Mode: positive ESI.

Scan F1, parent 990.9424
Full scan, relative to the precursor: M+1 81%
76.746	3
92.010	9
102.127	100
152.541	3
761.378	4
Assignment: Best ion formula, uncertain: C63H124NO6+. A better scan would help confirm this. Confidence 0.80. Retention 27.9 min. Energy setting: 30.

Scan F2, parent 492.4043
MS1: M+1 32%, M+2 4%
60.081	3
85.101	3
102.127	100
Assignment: Best ion formula, uncertain: C30H54NO4+. Confidence 0.81. Retention 28.1 min. Energy setting: 30.

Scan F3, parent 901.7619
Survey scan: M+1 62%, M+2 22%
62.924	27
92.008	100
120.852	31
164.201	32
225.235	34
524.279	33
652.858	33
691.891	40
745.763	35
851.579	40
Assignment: Ion formula C55H106KO6+; adduct and structure open. Another ion of the same compound would help confirm this. Much of the strong signal is not assigned to this ion. Retention 27.9 min. Energy setting: 30.

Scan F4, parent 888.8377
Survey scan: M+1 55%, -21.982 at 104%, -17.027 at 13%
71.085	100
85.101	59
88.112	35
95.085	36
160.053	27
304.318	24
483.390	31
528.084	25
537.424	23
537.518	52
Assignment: Best ion formula, uncertain: C57H110NO5+. A better scan would help confirm this. Retention 27.7 min. Energy setting: 30.

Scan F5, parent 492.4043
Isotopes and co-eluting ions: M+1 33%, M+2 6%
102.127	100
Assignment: Best ion formula, uncertain: C30H54NO4+. Confidence 0.81. Retention 28.0 min. Energy setting: 30.

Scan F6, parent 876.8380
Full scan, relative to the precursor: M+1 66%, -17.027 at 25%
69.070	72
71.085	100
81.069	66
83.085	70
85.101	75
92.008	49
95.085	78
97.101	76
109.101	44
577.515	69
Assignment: Best ion formula, uncertain: C56H110NO5+. Confidence 0.59. Retention 27.8 min. Energy setting: 30.

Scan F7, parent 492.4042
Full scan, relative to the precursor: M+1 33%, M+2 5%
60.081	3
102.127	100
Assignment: Best ion formula, uncertain: C30H54NO4+. Confidence 0.81. Retention 27.8 min. Energy setting: 30.

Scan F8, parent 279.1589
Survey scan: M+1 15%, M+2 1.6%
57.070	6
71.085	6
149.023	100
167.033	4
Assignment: [M+H]+ of C16H22O4; best candidate, uncertain: MEHP, CCCCC(CC)COC(=O)c1ccccc1C(=O)O. Confidence 0.66. Retention 28.0 min. Energy setting: 30.
Ranked candidates for C16H22O4 [M+H]+: MEHP, CCCCC(CC)COC(=O)c1ccccc1C(=O)O (66%); Octyl hydrogen phthalate, CCCCCCCCOC(=O)c1ccccc1C(=O)O (4%); something else (30%)

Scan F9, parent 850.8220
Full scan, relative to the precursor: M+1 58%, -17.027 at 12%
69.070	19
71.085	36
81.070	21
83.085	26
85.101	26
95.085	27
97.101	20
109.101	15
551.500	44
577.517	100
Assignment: Best ion formula, uncertain: C54H108NO5+. Confidence 0.80. Retention 27.9 min. Energy setting: 30.

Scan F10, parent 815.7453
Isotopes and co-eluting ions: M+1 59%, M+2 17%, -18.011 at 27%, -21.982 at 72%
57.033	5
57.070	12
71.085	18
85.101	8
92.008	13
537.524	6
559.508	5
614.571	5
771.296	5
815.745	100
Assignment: Best ion formula, uncertain: C51H100NaO5+. Retention 27.7 min. Energy setting: 30.

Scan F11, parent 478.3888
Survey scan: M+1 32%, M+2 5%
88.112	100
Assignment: Best ion formula, uncertain: C29H52NO4+. Confidence 0.81. Retention 27.9 min. Energy setting: 30.

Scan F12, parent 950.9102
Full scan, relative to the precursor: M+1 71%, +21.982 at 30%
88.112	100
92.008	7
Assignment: Best ion formula, uncertain: C60H120NO6+. Confidence 0.80. Retention 27.9 min. Energy setting: 30.

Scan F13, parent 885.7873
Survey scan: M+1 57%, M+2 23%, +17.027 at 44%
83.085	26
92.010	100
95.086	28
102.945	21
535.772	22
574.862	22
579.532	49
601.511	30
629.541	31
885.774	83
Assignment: Best ion formula, uncertain: C55H106NaO6+. Retention 27.9 min. Energy setting: 30.

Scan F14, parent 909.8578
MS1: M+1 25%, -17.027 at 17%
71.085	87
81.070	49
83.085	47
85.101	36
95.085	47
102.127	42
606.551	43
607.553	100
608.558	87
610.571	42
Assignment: Best ion formula, uncertain: C56H113N2O6+. Another ion of the same compound would help confirm this. Confidence 0.80. Retention 27.8 min. Energy setting: 30.

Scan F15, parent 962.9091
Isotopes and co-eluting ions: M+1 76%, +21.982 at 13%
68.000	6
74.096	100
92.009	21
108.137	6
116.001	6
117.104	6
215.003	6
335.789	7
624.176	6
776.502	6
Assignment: Best ion formula, uncertain: C61H120NO6+. Likely class: Glycerolipids. Confidence 0.68. Retention 27.9 min. Energy setting: 30.

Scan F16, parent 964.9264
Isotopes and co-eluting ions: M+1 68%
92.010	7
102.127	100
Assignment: Best ion formula, uncertain: C61H122NO6+. A better scan would help confirm this. Confidence 0.72. Retention 28.0 min. Energy setting: 30.

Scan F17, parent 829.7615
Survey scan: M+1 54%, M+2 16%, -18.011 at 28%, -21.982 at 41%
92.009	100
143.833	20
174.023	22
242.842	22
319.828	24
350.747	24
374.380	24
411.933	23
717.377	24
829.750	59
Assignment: Ion formula C52H102NaO5+; adduct and structure open. Another ion of the same compound would help confirm this. Much of the strong signal is not assigned to this ion. Retention 28.1 min. Energy setting: 30.

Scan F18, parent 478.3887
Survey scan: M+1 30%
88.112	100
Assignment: Best ion formula, uncertain: C29H52NO4+. Confidence 0.81. Retention 28.1 min. Energy setting: 30.

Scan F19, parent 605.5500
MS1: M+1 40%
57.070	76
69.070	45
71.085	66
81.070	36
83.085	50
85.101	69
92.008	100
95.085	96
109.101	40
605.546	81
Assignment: Ion formula C39H73O4+; adduct and structure open. Confidence 0.93. Retention 28.0 min. Energy setting: 30.

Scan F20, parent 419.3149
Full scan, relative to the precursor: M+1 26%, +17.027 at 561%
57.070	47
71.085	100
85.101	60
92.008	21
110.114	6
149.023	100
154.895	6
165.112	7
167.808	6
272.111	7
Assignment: C26H43O4+; most likely C26H42O4 as [M+H]+. No structure assigned. Likely class: Benzene and substituted derivatives. Confidence 0.96. Retention 27.8 min. Energy setting: 30.
Ranked candidates for C26H42O4 [M+H]+: Diisononyl phthalate, CC(C)CCCCCCOC(=O)c1ccccc1C(=O)OCCCCCCC(C)C (30%); Bis(3,5,5-trimethylhexyl) phthalate, CC(CCOC(=O)c1ccccc1C(=O)OCCC(C)CC(C)(C)C)CC(C)(C)C (5%); bis(2,4-dimethylheptyl) benzene-1,2-dicarboxylate, CCCC(C)CC(C)COC(=O)c1ccccc1C(=O)OCC(C)CC(C)CCC (3%); something else (62%)

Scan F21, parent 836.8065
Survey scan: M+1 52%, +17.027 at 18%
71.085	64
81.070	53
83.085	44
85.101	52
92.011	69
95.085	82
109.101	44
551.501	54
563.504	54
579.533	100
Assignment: C53H106NO5+; most likely C53H102O5 as [M+NH4]+. No structure assigned. Confidence 0.76. Retention 28.1 min. Energy setting: 30.

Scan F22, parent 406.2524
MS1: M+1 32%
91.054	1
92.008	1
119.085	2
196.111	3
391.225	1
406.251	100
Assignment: [M+H]+ of C30H31N; best candidate, uncertain: diAMS, CC(C)(c1ccccc1)c1ccc(Nc2ccc(C(C)(C)c3ccccc3)cc2)cc1. Likely class: Benzene and substituted derivatives. Confidence 0.68. Retention 28.0 min. Energy setting: 30.
Ranked candidates for C30H31N [M+H]+: diAMS, CC(C)(c1ccccc1)c1ccc(Nc2ccc(C(C)(C)c3ccccc3)cc2)cc1 (68%); something else (32%)

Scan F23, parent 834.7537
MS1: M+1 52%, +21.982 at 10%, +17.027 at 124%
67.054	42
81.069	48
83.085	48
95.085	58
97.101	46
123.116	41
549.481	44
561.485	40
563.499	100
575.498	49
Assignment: Ion formula C52H100NO6+; adduct and structure open. Likely class: Glycerolipids. Confidence 1.00. Retention 28.1 min. Energy setting: 30.

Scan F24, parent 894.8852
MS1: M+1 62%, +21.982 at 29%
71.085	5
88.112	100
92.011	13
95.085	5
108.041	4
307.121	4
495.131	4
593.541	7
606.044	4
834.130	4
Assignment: By mass alone: 95.085 C7H11+, 88.112 C5H14N+. Retention 28.1 min. Energy setting: 30.

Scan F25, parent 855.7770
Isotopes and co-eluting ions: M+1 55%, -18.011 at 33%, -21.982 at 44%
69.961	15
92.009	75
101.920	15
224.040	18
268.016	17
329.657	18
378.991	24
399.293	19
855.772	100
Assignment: Best ion formula, uncertain: C54H104NaO5+. Another ion of the same compound would help confirm this. Retention 27.9 min. Energy setting: 30.

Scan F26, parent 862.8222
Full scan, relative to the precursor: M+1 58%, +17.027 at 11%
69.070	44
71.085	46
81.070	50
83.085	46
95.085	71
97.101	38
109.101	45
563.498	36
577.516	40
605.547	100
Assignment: Best ion formula, uncertain: C55H108NO5+. Retention 28.0 min. Energy setting: 30.

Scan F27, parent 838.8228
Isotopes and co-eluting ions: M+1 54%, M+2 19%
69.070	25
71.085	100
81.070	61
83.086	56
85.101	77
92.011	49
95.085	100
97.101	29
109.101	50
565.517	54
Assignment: By mass alone: 109.101 C8H13+, 97.101 C7H13+, 95.085 C7H11+, 85.101 C6H13+, 83.086 C6H11+, 81.070 C6H9+, 71.085 C5H11+, 69.070 C5H9+. Retention 27.7 min. Energy setting: 30.

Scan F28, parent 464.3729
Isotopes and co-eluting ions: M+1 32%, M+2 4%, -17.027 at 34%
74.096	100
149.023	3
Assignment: Best ion formula, uncertain: C28H50NO4+. Confidence 0.78. Retention 27.9 min. Energy setting: 30.

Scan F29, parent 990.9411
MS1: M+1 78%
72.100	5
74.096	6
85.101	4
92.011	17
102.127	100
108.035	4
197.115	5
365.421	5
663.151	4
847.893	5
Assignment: Best ion formula, uncertain: C63H124NO6+. Confidence 0.82. Retention 27.8 min. Energy setting: 30.

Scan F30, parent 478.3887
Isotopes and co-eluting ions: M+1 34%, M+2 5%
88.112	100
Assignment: Best ion formula, uncertain: C29H52NO4+. A better scan would help confirm this. Confidence 0.79. Retention 28.0 min. Energy setting: 30.

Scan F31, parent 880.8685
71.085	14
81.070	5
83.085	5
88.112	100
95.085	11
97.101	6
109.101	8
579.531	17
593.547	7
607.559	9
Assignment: Best ion formula, uncertain: C56H114NO5+. Confidence 0.65. The spectrum may be mixed. Retention 27.7 min. Energy setting: 30.

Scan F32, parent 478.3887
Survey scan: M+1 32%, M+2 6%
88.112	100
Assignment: Best ion formula, uncertain: C29H52NO4+. A better scan would help confirm this. Confidence 0.79. Retention 27.8 min. Energy setting: 30.

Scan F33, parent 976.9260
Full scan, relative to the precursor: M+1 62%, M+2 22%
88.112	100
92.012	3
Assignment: Best ion formula, uncertain: C62H122NO6+. A better scan would help confirm this. Confidence 0.80. Retention 27.9 min. Energy setting: 30.

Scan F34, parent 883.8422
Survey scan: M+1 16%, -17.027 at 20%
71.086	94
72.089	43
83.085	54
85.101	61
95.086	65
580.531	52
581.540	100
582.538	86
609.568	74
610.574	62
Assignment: By mass alone: 95.086 C7H11+, 85.101 C6H13+, 83.085 C6H11+, 71.086 C5H11+. Retention 28.0 min. Energy setting: 30.

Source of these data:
Organism: Mus musculus
Instrument: Thermo Q Exactive Orbitrap
Strain: 3T3-L1
Genotype: wild type
Material: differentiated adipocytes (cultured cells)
Time: 96 h
Treatment: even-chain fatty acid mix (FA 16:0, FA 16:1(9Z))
Dose: 100 uM
Data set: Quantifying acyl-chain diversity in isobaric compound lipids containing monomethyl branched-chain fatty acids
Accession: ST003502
